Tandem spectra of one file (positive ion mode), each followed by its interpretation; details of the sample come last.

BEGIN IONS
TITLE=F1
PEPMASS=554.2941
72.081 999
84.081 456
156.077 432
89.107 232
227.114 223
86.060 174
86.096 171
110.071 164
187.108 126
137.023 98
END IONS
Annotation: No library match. No formula scored well. Small ions: 156.077 C6H10N3O2+, 110.071 C5H8N3+, 89.107 C4H13N2+, 86.096 C5H12N+, 86.060 C4H8NO+, 84.081 C5H10N+, 72.081 C4H10N+. Possible markers: 110.071 (histidine immonium), 86.096 (leucine or isoleucine immonium), 84.081 (lysine or pipecolate immonium). Elutes at 2.0 min.

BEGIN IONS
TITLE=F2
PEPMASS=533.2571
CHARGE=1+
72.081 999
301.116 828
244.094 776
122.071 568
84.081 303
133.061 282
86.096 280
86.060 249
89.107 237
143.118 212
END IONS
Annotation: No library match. No formula scored well. Small ions: 143.118 C7H15N2O+, 122.071 C6H8N3+, 89.107 C4H13N2+, 86.096 C5H12N+, 86.060 C4H8NO+, 84.081 C5H10N+, 72.081 C4H10N+. Possible markers: 86.096 (leucine or isoleucine immonium), 84.081 (lysine or pipecolate immonium). Elutes at 2.0 min.

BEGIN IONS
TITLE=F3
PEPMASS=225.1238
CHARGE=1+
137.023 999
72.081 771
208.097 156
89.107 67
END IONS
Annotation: [M+H]+ of C11H16N2O3; a weak lead is N-(4-aminobutyl)-2,5-dihydroxybenzamide, NCCCCNC(=O)c1cc(O)ccc1O or something close to it. Elutes at 2.1 min.
Possible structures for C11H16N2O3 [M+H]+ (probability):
  N-(4-aminobutyl)-2,5-dihydroxybenzamide, NCCCCNC(=O)c1cc(O)ccc1O, p=46%
  Aminochelin, NCCCCNC(=O)c1cccc(O)c1O, p=10%
  N-(1-aminobutyl)-2,3-dihydroxybenzamide, CCCC(N)NC(=O)c1cccc(O)c1O, p=7%
  not listed, p=37%
Peak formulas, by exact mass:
  208.097 C11H14NO3+ loss of NH3
  137.023 C7H5O3+ loss of C4H12N2
  89.107 C4H13N2+
  72.081 C4H10N+

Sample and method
Organism or sample type: Burkholderia
Instrument: Orbitrap ID-X
Preparation in this study: Culture extracts made by butanol extraction, XAD resin adsorption or methanol pellet extraction; non-targeted LC-MS/MS on an Orbitrap ID-X.
Extract: XAD resin
Method: Orbitrap ID-X LC-MS/MS
Data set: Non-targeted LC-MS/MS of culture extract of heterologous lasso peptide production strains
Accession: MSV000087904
